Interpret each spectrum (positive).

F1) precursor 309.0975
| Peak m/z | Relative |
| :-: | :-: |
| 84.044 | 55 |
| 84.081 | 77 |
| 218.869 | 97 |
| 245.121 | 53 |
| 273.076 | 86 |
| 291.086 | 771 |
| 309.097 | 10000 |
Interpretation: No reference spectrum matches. Formula: undetermined. Precursor loses H2O to 291.086, 2 H2O to 273.076. By mass alone: 84.081 C5H10N+, 84.044 C4H6NO+. RT = 3.0 min CE 32.

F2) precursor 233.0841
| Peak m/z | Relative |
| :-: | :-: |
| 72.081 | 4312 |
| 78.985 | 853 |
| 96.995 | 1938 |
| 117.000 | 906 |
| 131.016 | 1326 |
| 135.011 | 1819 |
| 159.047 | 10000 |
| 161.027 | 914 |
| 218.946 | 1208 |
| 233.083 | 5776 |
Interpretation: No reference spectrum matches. Formula: undetermined. RT = 3.0 min CE 32.

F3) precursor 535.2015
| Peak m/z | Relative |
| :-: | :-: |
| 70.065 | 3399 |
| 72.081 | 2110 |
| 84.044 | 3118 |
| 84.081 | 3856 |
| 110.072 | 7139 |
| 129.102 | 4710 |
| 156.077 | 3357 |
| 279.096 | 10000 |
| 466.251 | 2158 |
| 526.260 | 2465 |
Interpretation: Best ion formula, uncertain: C22H32N4NaO10+. This ion alone may not settle the call. Confidence 0.88. RT = 3.0 min CE 32.
Peaks: 279.096 = C11H16N2NaO5+; 156.077 = C6H10N3O2+; 129.102 = C6H13N2O+; 110.072 = C5H8N3+; 84.081 = C5H10N+; 84.044 = C4H6NO+; 72.081 = C4H10N+; 70.065 = C4H8N+

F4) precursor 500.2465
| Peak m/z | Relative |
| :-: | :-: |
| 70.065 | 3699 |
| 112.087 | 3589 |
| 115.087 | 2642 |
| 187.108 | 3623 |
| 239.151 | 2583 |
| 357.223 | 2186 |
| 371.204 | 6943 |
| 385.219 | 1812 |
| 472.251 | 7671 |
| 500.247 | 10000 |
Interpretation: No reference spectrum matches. Formula: undetermined. Precursor loses CO to 472.251, C5H7NO3 to 371.204. By mass alone: 115.087 C5H11N2O+, 112.087 C5H10N3+, 70.065 C4H8N+. Commonly read as 70.065 (proline immonium), though other structures fit. RT = 3.1 min CE 32.

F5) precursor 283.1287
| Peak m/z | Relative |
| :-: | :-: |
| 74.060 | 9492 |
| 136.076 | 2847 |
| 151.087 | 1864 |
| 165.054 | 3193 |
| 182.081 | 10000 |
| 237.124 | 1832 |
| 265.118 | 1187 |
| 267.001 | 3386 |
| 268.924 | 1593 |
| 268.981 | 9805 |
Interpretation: [M+H]+ of C13H18N2O5; a weak lead is Thr-Tyr, CC(O)C(N)C(=O)NC(Cc1ccc(O)cc1)C(=O)O or something close to it. Class: Carboxylic acids and derivatives. Confidence 0.67. RT = 3.0 min CE 32.
Candidates for C13H18N2O5 [M+H]+, with the chance of each: Thr-Tyr, CC(O)C(N)C(=O)NC(Cc1ccc(O)cc1)C(=O)O: 67%; not listed: 33%
Peaks: 265.118 = C13H17N2O4+; 237.124 = C12H17N2O3+; 182.081 = C9H12NO3+; 165.054 = C9H9O3+; 151.087 = C8H11N2O+; 136.076 = C8H10NO+; 74.060 = C3H8NO+

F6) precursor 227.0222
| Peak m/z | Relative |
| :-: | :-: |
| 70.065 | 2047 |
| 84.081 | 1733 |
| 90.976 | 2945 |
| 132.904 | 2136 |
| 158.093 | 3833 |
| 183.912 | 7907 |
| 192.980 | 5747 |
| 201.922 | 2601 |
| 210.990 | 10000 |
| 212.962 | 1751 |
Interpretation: Likely inorganic or metal-containing ion. Confidence 0.80. The spectrum may be mixed. RT = 3.1 min CE 32.

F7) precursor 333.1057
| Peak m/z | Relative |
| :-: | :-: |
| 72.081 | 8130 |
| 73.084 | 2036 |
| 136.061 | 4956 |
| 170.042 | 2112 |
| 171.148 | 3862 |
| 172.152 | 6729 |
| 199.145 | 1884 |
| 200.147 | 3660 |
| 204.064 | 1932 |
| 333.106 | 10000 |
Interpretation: Ion formula C14H18N2NaO6+; adduct and structure open. This ion alone may not settle the call. The spectrum may be mixed. RT = 3.0 min CE 32.

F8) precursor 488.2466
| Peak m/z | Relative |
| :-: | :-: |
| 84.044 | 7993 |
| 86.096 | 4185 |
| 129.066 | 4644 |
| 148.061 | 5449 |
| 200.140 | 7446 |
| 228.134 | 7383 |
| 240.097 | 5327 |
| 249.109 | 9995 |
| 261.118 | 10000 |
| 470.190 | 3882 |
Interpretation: Best ion formula, uncertain: C19H34N7O8+. Confidence 0.64. RT = 3.1 min CE 32.
Peaks: 261.118 = C7H15N7O4+•; 249.109 = C9H17N2O6+; 240.097 = C8H12N6O3+•; 228.134 = C10H18N3O3+; 200.140 = C9H18N3O2+; 148.061 = C5H10NO4+; 129.066 = C5H9N2O2+; 86.096 = C5H12N+; 84.044 = C4H6NO+

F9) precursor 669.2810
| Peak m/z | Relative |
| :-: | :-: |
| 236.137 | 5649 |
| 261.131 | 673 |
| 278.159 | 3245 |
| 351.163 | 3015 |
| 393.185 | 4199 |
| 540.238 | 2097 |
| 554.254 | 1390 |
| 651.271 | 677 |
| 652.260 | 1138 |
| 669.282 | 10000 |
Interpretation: Ion C25H42N8NaO12+, likely [M+Na]+ of C25H42N8O12; structure open. Confidence 0.83. RT = 3.1 min CE 32.
Peaks: 669.282 = C25H42N8NaO12+ precursor; 651.271 = C25H40N8NaO11+; 554.254 = C21H37N7NaO9+; 540.238 = C20H35N7NaO9+; 278.159 = C11H21N5NaO2+; 236.137 = C10H19N3NaO2+

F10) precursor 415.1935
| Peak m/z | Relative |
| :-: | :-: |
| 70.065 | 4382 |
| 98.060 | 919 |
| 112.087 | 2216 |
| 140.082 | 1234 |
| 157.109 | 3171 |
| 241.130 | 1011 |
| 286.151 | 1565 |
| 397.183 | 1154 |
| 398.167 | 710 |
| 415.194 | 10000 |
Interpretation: Ion C16H27N6O7+, likely [M+H]+ of C16H26N6O7; structure open. Confidence 0.77. RT = 3.1 min CE 32.
Peaks: 415.194 = C16H27N6O7+ precursor; 398.167 = C16H24N5O7+; 397.183 = C16H25N6O6+; 286.151 = C11H20N5O4+; 241.130 = C10H17N4O3+; 157.109 = C6H13N4O+; 140.082 = C6H10N3O+; 112.087 = C5H10N3+; 98.060 = C5H8NO+; 70.065 = C4H8N+

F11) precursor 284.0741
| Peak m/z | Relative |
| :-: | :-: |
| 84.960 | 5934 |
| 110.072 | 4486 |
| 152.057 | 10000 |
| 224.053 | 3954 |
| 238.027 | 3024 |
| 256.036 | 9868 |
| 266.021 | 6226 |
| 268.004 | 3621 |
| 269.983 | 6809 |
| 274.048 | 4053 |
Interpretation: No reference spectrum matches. Formula: undetermined. Precursor loses C2H4O2 to 224.053. RT = 3.0 min CE 32.

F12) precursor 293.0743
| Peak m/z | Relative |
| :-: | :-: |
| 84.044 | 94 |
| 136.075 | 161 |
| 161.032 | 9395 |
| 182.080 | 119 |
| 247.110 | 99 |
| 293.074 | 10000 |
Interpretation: Ion C11H14N2NaO6+, likely [M+Na]+ of C11H14N2O6; structure open. This ion alone may not settle the call. Confidence 0.80. RT = 3.1 min CE 32.
Peaks: 293.074 = C11H14N2NaO6+ precursor; 161.032 = C6H6N2NaO2+

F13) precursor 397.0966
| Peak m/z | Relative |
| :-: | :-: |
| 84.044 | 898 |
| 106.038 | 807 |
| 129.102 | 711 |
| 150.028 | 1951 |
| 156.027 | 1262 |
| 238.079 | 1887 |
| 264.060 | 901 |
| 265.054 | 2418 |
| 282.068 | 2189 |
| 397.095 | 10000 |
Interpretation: Tentatively Nc1c(C(=O)NC(CC(=O)O)C(=O)O)ncn1C1OC(CO)C(O)C1O (C13H18N4O9, [M+Na]+). Class: Purine nucleosides. This ion alone may not settle the call. Confidence 0.69. RT = 3.0 min CE 32.
Peaks: 397.095 = C13H18N4NaO9+ precursor; 265.054 = C8H10N4NaO5+; 264.060 = C9H11N3NaO5+; 238.079 = C8H13N3NaO4+; 156.027 = C4H7NNaO4+; 150.028 = C4H5N3NaO2+; 129.102 = C6H13N2O+; 106.038 = C3H5N3Na+; 84.044 = C4H6NO+

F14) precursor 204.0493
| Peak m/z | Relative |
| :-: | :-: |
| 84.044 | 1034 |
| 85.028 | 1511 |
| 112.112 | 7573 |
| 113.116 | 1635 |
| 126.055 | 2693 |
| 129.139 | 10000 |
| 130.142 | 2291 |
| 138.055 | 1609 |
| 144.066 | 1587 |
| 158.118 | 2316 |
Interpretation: Ion formula C6H7N5NaO2+; adduct and structure open. This ion alone may not settle the call. Much of the strong signal is not assigned to this ion. RT = 3.0 min CE 32.

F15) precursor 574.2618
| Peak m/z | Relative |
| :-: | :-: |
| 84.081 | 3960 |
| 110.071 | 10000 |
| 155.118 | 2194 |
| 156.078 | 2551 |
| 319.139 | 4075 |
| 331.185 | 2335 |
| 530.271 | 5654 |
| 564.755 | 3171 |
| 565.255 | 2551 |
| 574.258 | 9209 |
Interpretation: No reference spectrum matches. Tentative formulas, best first: C26H36N7O8+ (score 0.08, explains 79%). Precursor loses CO2 to 530.271. By mass alone: 155.118 C8H15N2O+, 110.071 C5H8N3+, 84.081 C5H10N+. Commonly read as 110.071 (histidine immonium), 84.081 (lysine or pipecolate immonium), though other structures fit. RT = 3.1 min CE 32.

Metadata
Instrument: Thermo Q Exactive HF-X Orbitrap
Sample: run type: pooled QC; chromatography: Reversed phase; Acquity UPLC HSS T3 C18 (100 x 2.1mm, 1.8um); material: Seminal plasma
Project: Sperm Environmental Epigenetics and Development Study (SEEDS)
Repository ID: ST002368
